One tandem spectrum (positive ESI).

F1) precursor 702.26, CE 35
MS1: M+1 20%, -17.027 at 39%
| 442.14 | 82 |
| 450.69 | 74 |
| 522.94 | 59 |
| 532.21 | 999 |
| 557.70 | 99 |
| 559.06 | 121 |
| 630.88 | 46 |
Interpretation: Composition C24H48NO22+; not identified further. Another ion of the same compound would help confirm this. Eluted at 13.5 min.

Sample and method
Listed for the study as a whole: Petroselinum crispum, blank sample
MS platform: LTQ-FT (Thermo Fisher Scientific)
Sample metadata: treatment: greenhouse grown, 15N labeled; organism: Petroselinum crispum; cultivar: Paramount
Data set: LC-MS analysis of parsley
Repository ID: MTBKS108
